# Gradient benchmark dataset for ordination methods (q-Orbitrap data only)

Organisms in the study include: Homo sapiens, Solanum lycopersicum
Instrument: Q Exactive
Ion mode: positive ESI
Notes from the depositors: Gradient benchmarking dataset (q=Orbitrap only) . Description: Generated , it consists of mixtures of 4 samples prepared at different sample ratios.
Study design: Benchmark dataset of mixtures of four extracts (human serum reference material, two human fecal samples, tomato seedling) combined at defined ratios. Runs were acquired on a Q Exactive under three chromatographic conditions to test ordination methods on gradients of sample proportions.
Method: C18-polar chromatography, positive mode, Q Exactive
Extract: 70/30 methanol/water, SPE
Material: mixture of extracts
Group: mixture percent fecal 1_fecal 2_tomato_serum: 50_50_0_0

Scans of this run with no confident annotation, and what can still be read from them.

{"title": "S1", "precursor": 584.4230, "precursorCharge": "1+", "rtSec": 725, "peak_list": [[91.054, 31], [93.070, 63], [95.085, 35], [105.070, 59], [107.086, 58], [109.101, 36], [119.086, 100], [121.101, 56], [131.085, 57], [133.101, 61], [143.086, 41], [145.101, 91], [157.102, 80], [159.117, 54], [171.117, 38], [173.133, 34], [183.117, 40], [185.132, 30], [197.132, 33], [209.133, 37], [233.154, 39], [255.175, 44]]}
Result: Small ions: 173.133 C13H17+, 171.117 C13H15+, 159.117 C12H15+, 157.102 C12H13+, 145.101 C11H13+, 143.086 C11H11+, 133.101 C10H13+, 131.085 C10H11+, 119.086 C9H11+, 109.101 C8H13+, 107.086 C8H11+, 105.070 C8H9+, 95.085 C7H11+, 93.070 C7H9+, 91.054 C7H7+. Commonly read as 91.054 (benzyl or tropylium), though other structures fit. Ranked ion formulas (unconfirmed): C36H59NO3P+, score 0.16.

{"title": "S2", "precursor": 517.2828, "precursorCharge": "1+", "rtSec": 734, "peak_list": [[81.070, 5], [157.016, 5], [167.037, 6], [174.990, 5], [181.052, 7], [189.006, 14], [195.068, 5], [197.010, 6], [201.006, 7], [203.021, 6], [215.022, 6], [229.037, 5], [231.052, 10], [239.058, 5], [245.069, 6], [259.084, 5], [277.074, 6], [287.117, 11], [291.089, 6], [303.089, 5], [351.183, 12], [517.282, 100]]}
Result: Small ions: 81.070 C6H9+.

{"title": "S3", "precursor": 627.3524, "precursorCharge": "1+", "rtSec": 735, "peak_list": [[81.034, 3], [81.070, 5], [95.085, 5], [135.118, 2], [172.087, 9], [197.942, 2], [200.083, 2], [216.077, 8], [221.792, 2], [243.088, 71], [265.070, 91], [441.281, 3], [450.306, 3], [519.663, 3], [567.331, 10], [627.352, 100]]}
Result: Losses from the precursor: C2H4O2 to 567.331. Small ions: 172.087 C10H10N3+, 81.070 C6H9+.

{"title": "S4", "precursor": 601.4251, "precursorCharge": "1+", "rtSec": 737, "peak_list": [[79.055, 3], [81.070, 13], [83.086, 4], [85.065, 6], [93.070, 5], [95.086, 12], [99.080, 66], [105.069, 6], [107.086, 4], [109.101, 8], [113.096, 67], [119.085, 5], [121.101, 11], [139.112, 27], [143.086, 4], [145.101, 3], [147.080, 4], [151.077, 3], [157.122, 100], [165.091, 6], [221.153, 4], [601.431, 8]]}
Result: Ion formula probably C40H57O4+. This scan alone may not settle the call.
Peak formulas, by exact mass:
  81.070 C6H9+
  85.065 C5H9O+
  93.070 C7H9+
  95.086 C7H11+
  99.080 C6H11O+
  105.069 C8H9+
  107.086 C8H11+
  109.101 C8H13+
  113.096 C7H13O+
  119.085 C9H11+
  139.112 C9H15O+
  143.086 C11H11+
  157.122 C9H17O2+
  165.091 C10H13O2+
  221.153 C14H21O2+
  601.431 C40H57O4+ precursor

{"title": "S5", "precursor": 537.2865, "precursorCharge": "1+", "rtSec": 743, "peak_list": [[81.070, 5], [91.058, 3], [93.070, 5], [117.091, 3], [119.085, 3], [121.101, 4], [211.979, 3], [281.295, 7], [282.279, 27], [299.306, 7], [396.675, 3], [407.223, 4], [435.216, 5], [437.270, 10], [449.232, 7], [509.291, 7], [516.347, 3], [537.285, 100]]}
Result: Losses from the precursor: CO to 509.291. Small ions: 117.091 C6H13O2+, 93.070 C7H9+, 81.070 C6H9+.

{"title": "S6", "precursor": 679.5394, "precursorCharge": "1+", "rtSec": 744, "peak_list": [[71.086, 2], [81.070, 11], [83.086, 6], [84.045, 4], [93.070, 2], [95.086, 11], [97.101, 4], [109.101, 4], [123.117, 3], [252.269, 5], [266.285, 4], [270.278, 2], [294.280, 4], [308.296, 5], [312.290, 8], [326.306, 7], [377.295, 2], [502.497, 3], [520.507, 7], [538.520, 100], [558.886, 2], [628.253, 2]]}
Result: Likely the lipid PE-Cer 34:0;O3 (C36H75N2O7P, [M+H]+).
Peak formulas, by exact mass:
  81.070 C6H9+
  83.086 C6H11+
  84.045 C4H6NO+
  95.086 C7H11+
  109.101 C8H13+
  252.269 C17H34N+
  294.280 C19H36NO+
  308.296 C20H38NO+
  312.290 C19H38NO2+
  326.306 C20H40NO2+
  538.520 C34H68NO3+

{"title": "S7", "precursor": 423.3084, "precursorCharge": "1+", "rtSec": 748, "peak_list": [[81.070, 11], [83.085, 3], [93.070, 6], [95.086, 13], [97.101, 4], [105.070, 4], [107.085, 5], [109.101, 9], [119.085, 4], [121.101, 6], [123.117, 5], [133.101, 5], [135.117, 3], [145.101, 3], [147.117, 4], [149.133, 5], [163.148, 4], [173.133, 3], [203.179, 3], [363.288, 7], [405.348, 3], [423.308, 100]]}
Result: Likely formula C23H44O5 ([M+Na]+, ion C23H44NaO5+). This ion alone may not settle the call.
Peak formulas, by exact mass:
  81.070 C6H9+
  83.085 C6H11+
  93.070 C7H9+
  95.086 C7H11+
  97.101 C7H13+
  105.070 C8H9+
  107.085 C8H11+
  109.101 C8H13+
  119.085 C9H11+
  123.117 C9H15+
  133.101 C10H13+
  145.101 C11H13+
  147.117 C11H15+
  149.133 C11H17+
  163.148 C12H19+
  173.133 C13H17+
  203.179 C15H23+
  363.288 C21H40NaO3+
  423.308 C23H44NaO5+ precursor

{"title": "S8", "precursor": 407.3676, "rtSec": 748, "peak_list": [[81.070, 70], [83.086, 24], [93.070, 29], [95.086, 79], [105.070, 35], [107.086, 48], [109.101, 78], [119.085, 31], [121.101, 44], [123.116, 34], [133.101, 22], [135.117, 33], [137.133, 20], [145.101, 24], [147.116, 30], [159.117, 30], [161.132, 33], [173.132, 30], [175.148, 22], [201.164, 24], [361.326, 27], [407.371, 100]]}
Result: Ranked ion formulas (unconfirmed): C30H47+, score 0.84. Under C30H47+: fragment formulas: 201.164 C15H21+, 175.148 C13H19+, 173.132 C13H17+, 161.132 C12H17+, 159.117 C12H15+, 147.116 C11H15+, 145.101 C11H13+, 137.133 C10H17+, 133.101 C10H13+, 123.116 C9H15+, 119.085 C9H11+, 109.101 C8H13+, 107.086 C8H11+, 105.070 C8H9+, 95.086 C7H11+, 93.070 C7H9+, 83.086 C6H11+, 81.070 C6H9+.

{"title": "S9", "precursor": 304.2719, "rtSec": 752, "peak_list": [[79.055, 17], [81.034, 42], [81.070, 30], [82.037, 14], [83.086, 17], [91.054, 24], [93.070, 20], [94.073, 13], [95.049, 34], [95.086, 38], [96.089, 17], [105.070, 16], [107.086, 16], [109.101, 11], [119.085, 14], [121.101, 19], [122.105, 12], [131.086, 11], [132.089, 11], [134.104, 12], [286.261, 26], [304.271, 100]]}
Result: Composition C21H35O+; not identified further. The selected precursor is its M+1 isotope peak.

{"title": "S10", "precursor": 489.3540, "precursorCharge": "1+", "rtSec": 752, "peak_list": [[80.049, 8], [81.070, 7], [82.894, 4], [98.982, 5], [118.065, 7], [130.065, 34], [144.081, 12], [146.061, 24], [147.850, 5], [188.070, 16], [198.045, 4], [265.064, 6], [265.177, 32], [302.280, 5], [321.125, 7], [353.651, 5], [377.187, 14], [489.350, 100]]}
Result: Small ions: 144.081 C10H10N+, 130.065 C9H8N+, 118.065 C8H8N+, 81.070 C6H9+, 80.049 C5H6N+. Commonly read as 130.065 (indole methylene), though other structures fit.

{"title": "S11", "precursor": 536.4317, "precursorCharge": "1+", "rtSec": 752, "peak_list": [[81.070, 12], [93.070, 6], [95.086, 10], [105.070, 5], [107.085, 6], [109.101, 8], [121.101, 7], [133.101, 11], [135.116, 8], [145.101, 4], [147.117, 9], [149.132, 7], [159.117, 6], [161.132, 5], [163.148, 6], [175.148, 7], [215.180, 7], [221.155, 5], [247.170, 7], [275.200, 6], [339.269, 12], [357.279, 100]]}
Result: Small ions: 163.148 C12H19+, 159.117 C12H15+, 149.132 C11H17+, 147.117 C11H15+, 133.101 C10H13+, 109.101 C8H13+, 107.085 C8H11+, 105.070 C8H9+, 95.086 C7H11+, 93.070 C7H9+, 81.070 C6H9+.

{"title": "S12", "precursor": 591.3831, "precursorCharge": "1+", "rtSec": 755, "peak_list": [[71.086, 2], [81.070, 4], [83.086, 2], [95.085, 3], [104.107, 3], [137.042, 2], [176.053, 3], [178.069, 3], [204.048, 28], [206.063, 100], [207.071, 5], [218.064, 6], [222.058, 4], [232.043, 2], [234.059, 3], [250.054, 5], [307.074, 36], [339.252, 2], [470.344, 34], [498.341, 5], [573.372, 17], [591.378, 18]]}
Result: Losses from the precursor: H2O to 573.372. Ranked ion formulas (unconfirmed): C33H55N2O5S+, score 0.25; C27H56N2NaO10+, score 0.11.

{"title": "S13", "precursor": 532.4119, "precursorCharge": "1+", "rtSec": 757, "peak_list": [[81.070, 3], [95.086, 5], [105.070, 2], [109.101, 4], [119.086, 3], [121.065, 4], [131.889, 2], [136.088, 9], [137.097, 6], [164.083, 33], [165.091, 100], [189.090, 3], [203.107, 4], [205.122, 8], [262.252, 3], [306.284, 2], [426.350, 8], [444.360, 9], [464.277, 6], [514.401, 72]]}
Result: Losses from the precursor: H2O to 514.401. Ranked ion formulas (unconfirmed): C31H54N3O4+, score 0.89. The first would be C31H53N3O4 as [M+H]+. Under C31H54N3O4+: peaks explained: 514.401 C31H52N3O3+, 205.122 C13H17O2+, 165.091 C10H13O2+, 137.097 C9H13O+, 95.086 C7H11+.

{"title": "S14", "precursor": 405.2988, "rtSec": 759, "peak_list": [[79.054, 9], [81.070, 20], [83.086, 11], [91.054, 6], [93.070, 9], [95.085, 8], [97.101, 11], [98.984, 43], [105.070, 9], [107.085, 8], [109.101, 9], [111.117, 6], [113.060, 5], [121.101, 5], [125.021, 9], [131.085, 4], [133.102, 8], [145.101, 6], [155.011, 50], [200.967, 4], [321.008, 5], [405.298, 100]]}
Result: Ion formula probably C23H42NaO4+. This ion alone may not settle the call.
Peak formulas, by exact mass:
  79.054 C6H7+
  81.070 C6H9+
  83.086 C6H11+
  91.054 C7H7+
  93.070 C7H9+
  95.085 C7H11+
  97.101 C7H13+
  105.070 C8H9+
  107.085 C8H11+
  109.101 C8H13+
  111.117 C8H15+
  113.060 C6H9O2+
  125.021 C4H6NaO3+
  131.085 C10H11+
  133.102 C10H13+
  145.101 C11H13+
  405.298 C23H42NaO4+ precursor

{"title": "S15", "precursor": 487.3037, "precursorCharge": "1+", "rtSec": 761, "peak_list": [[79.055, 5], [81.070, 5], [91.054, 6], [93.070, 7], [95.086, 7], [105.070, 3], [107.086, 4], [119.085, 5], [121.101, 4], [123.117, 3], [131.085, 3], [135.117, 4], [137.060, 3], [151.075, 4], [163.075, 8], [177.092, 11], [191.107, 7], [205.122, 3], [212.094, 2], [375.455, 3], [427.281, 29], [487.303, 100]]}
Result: Ion formula probably C27H44NaO6+.
Peak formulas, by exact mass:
  79.055 C6H7+
  81.070 C6H9+
  91.054 C7H7+
  93.070 C7H9+
  95.086 C7H11+
  105.070 C8H9+
  107.086 C8H11+
  119.085 C9H11+
  123.117 C9H15+
  131.085 C10H11+
  137.060 C8H9O2+
  151.075 C9H11O2+
  163.075 C10H11O2+
  177.092 C11H13O2+
  191.107 C12H15O2+
  205.122 C13H17O2+
  427.281 C25H40NaO4+
  487.303 C27H44NaO6+ precursor

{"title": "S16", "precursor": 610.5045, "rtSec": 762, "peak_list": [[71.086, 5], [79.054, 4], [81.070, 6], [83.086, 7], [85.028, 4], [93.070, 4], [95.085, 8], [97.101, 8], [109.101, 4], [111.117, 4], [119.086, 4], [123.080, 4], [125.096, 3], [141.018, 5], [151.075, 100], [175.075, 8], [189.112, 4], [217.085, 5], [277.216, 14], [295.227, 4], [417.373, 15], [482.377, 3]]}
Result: Ion formula probably C36H68NO6+.
Peak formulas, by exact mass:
  71.086 C5H11+
  81.070 C6H9+
  83.086 C6H11+
  93.070 C7H9+
  95.085 C7H11+
  97.101 C7H13+
  111.117 C8H15+
  141.018 C6H5O4+
  151.075 C9H11O2+
  175.075 C11H11O2+
  217.085 C13H13O3+
  277.216 C18H29O2+
  295.227 C18H31O3+
  417.373 C28H49O2+

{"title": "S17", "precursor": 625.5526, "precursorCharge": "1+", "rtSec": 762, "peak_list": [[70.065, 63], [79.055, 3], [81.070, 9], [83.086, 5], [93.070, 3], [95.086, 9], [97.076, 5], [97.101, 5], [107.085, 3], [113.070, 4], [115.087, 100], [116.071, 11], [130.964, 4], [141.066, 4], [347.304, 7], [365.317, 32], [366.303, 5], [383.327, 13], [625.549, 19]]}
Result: Likely formula C37H72N2O5 ([M+H]+, ion C37H73N2O5+). Likely class: Carboxylic acids and derivatives.
Peak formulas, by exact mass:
  70.065 C4H8N+
  81.070 C6H9+
  83.086 C6H11+
  95.086 C7H11+
  97.076 C5H9N2+
  97.101 C7H13+
  115.087 C5H11N2O+
  116.071 C5H10NO2+
  141.066 C6H9N2O2+
  365.317 C22H41N2O2+
  383.327 C22H43N2O3+
  625.549 C37H73N2O5+ precursor
Ranked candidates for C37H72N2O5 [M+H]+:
  Ornithine-containing lipid, CC(C)CCCCCCCCCCCC(=O)OC(CCCCCCCCCCCC(C)C)CC(=O)NC(CCCN)C(=O)O (19%)
  CCCCCCCCCCCCCCC(CC(=O)NC(CCCN)C(=O)O)OC(=O)CCCCCCCCCCCC(C)C (in silico) (5%)
  something else (76%)

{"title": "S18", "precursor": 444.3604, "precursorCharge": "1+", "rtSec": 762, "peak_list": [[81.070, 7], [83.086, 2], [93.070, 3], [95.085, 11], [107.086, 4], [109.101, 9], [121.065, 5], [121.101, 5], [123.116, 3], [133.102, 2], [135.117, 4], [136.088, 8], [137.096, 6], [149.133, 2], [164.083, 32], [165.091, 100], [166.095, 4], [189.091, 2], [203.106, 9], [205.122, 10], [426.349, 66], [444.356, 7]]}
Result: Losses from the precursor: H2O to 426.349. Small ions: 137.096 C9H13O+, 109.101 C8H13+, 95.085 C7H11+, 81.070 C6H9+. Ranked ion formulas (unconfirmed): C25H51NO3P+, score 0.35; C27H46N3O2+, score 0.16.

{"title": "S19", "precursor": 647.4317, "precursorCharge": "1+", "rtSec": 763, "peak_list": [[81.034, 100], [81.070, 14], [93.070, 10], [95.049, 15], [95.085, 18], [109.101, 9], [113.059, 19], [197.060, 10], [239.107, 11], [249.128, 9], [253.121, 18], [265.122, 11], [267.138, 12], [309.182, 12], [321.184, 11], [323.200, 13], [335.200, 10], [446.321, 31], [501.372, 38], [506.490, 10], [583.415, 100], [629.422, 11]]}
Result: Losses from the precursor: H2O to 629.422, CH2O2 + H2O to 583.415, C6H10O4 to 501.372. Small ions: 113.059 C6H9O2+, 109.101 C8H13+, 95.085 C7H11+, 95.049 C6H7O+, 93.070 C7H9+, 81.070 C6H9+, 81.034 C5H5O+.

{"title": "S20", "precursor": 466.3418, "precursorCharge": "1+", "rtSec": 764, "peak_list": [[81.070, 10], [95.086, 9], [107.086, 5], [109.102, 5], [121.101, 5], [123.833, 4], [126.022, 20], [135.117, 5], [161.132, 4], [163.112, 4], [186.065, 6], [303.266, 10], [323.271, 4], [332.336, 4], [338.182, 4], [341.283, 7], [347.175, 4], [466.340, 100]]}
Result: Small ions: 163.112 C11H15O+, 161.132 C12H17+, 109.102 C8H13+, 107.086 C8H11+, 95.086 C7H11+, 81.070 C6H9+.

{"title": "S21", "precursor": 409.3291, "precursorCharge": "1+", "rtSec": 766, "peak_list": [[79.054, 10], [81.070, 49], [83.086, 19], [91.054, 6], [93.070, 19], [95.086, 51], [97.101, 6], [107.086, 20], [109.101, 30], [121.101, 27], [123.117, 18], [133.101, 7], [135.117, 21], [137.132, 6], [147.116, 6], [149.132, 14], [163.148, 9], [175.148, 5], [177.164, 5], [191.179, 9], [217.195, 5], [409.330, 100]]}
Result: Small ions: 163.148 C12H19+, 149.132 C11H17+, 147.116 C11H15+, 133.101 C10H13+, 123.117 C9H15+, 109.101 C8H13+, 107.086 C8H11+, 97.101 C7H13+, 95.086 C7H11+, 93.070 C7H9+, 91.054 C7H7+, 83.086 C6H11+, 81.070 C6H9+, 79.054 C6H7+. Ranked ion formulas (unconfirmed): C23H46NaO4+, score 0.11.

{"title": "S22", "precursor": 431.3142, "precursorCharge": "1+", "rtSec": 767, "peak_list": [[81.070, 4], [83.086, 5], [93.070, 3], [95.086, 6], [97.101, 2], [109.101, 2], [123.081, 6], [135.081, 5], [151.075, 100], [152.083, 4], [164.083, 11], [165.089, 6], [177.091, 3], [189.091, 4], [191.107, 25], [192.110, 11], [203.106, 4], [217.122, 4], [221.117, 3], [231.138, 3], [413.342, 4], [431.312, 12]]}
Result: Ion formula probably C25H44NaO4+. This ion alone may not settle the call.
Peak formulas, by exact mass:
  81.070 C6H9+
  83.086 C6H11+
  95.086 C7H11+
  123.081 C8H11O+
  135.081 C9H11O+
  151.075 C9H11O2+
  164.083 C10H12O2+•
  165.089 C8H14NaO2+
  189.091 C12H13O2+
  191.107 C12H15O2+
  217.122 C14H17O2+
  431.312 C25H44NaO4+ precursor
